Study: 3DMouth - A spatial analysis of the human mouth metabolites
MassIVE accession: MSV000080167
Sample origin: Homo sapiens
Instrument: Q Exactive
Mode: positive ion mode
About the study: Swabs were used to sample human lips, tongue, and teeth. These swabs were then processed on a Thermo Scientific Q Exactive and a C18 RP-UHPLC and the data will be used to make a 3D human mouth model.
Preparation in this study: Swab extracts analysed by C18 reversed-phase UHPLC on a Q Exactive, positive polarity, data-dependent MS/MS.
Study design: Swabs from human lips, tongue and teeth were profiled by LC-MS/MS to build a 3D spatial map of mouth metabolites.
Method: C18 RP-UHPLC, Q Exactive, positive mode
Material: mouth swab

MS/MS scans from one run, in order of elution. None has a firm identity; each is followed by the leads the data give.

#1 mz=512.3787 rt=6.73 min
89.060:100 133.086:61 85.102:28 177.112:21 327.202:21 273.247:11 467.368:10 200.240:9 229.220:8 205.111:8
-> Low-mass fragments fit 89.060 C4H9O2+, 85.102 C6H13+. No formula scored well. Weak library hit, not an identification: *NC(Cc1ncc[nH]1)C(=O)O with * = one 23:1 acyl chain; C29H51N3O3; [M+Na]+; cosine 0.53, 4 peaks.

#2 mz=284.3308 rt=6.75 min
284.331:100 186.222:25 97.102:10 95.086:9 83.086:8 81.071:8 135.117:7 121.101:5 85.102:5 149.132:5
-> Tentative composition C19H42N+. This scan alone may not settle the call.

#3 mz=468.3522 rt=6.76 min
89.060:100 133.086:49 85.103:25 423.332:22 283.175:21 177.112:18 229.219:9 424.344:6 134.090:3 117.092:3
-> Losses from the precursor: CH3NO to 423.332. Low-mass fragments fit 89.060 C4H9O2+, 85.103 C6H13+. Candidate ion formulas, none certain: C23H50NO8+ 0.16. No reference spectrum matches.

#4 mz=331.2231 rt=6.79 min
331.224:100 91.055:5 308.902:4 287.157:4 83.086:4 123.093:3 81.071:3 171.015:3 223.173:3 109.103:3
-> Tentative composition C19H32NaO3+. Another ion of the same compound would help confirm this.

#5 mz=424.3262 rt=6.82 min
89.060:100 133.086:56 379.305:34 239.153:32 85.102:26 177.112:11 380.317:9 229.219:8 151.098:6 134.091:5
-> Tentative composition C21H46NO7+. Confidence 0.58.
Fragment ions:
- 379.305 = C20H43O6+ loss of CH3NO
- 229.219 = C14H29O2+
- 177.112 = C8H17O4+
- 151.098 = C6H15O4+
- 133.086 = C6H13O3+
- 89.060 = C4H9O2+
- 85.102 = C6H13+
Ranked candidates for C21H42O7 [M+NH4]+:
- CCCCCCCCCCOCCOCCOCCOCCOCCOC=O (in silico) (0.13)
- not listed (0.87)

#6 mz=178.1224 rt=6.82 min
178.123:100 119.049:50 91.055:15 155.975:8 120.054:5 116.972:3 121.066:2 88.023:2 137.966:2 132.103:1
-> Ion formula C11H16NO+; adduct and structure open. This scan alone may not settle the call. Confidence 0.98.
Fragment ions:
- 178.123 = precursor
- 121.066 = C8H9O+ loss of C3H7N
- 119.049 = C8H7O+ loss of C3H9N
- 91.055 = C7H7+ loss of C4H9NO

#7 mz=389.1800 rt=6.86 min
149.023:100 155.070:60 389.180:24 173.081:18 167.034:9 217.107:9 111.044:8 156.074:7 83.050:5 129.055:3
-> Tentatively 1,4,7,14,17-pentaoxacyclotricosane-8,13,18,23-tetrone, O=C1CCCCC(=O)OCCOC(=O)CCCCC(=O)OCCOCCO1 (C18H28O9, [M+H]+). Confidence 0.64.
Fragment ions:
- 389.180 = precursor
- 217.107 = C10H17O5+
- 173.081 = C8H13O4+
- 167.034 = C8H7O4+
- 149.023 = C8H5O3+
- 111.044 = C6H7O2+
- 83.050 = C5H7O+
Ranked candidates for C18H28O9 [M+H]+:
- 1,4,7,14,17-pentaoxacyclotricosane-8,13,18,23-tetrone, O=C1CCCCC(=O)OCCOC(=O)CCCCC(=O)OCCOCCO1 (0.64)
- not listed (0.36)

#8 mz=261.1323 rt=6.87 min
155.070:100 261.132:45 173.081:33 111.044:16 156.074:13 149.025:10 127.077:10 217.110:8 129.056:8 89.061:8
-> Probably not a sample metabolite as such: magnesium adduct ion, MgC12H19N3O2+. Confidence 0.65.

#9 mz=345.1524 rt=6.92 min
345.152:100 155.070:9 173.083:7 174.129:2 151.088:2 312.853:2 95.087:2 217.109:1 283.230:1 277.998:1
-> Tentative composition C14H26NaO8+. Another ion of the same compound would help confirm this. Confidence 0.88.
Fragment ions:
- 345.152 = precursor
- 217.109 = C10H17O5+
- 173.083 = C8H13O4+
- 95.087 = C7H11+

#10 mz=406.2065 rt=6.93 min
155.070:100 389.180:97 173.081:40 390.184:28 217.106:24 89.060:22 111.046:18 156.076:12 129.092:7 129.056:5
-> [M+NH4]+ of C18H28O9; a weak lead is 1,4,7,14,17-pentaoxacyclotricosane-8,13,18,23-tetrone, O=C1CCCCC(=O)OCCOC(=O)CCCCC(=O)OCCOCCO1 or something close to it. Confidence 0.51.
Fragment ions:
- 389.180 = C18H29O9+ loss of NH3
- 217.106 = C10H17O5+
- 173.081 = C8H13O4+
- 129.092 = C7H13O2+
- 129.056 = C6H9O3+
- 111.046 = C6H7O2+
- 89.060 = C4H9O2+
Ranked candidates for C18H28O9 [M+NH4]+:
- 1,4,7,14,17-pentaoxacyclotricosane-8,13,18,23-tetrone, O=C1CCCCC(=O)OCCOC(=O)CCCCC(=O)OCCOCCO1 (0.36)
- not listed (0.64)

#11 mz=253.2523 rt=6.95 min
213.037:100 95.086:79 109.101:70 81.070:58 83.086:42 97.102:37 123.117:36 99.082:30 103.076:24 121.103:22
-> Ion formula C17H33O+; adduct and structure open. This scan alone may not settle the call. Confidence 0.95.
Fragment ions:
- 123.117 = C9H15+
- 121.103 = C9H13+
- 109.101 = C8H13+
- 99.082 = C6H11O+
- 97.102 = C7H13+
- 95.086 = C7H11+
- 83.086 = C6H11+
- 81.070 = C6H9+

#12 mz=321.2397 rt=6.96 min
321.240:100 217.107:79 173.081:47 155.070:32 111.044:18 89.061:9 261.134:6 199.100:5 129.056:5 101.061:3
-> Tentative composition C18H34NaO3+. This scan alone may not settle the call.

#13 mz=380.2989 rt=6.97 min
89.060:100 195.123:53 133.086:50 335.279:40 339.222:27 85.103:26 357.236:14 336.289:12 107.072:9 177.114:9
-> Ion C19H42NO6+, likely [M+NH4]+ of C19H38O6; structure open. This scan alone may not settle the call. Confidence 0.91.
Fragment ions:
- 335.279 = C18H39O5+ loss of CH3NO
- 195.123 = C8H19O5+
- 177.114 = C8H17O4+
- 133.086 = C6H13O3+
- 107.072 = C4H11O3+
- 89.060 = C4H9O2+
- 85.103 = C6H13+
Ranked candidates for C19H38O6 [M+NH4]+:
- CCCCCCCCCCOCCOCCOCCOCCOC=O (in silico) (0.17)
- not listed (0.83)

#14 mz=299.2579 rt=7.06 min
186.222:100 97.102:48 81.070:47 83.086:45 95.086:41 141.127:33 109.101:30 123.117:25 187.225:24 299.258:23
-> Ion C18H35O3+, likely [M+H]+ of C18H34O3; structure open. Confidence 0.77.
Fragment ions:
- 299.258 = precursor
- 141.127 = C9H17O+
- 123.117 = C9H15+
- 109.101 = C8H13+
- 97.102 = C7H13+
- 95.086 = C7H11+
- 83.086 = C6H11+
- 81.070 = C6H9+
Ranked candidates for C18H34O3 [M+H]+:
- FA 18:1+1O, CCCCCCCCC1OC1CCCCCCCC(=O)O (0.10)
- not listed (0.90)

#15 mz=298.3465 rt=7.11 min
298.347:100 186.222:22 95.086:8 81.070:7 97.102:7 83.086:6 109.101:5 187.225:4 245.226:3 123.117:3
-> Tentative composition C20H44N+. This scan alone may not settle the call. Confidence 0.72.
Fragment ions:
- 298.347 = precursor
- 186.222 = C12H28N+
- 97.102 = C7H13+
- 83.086 = C6H11+
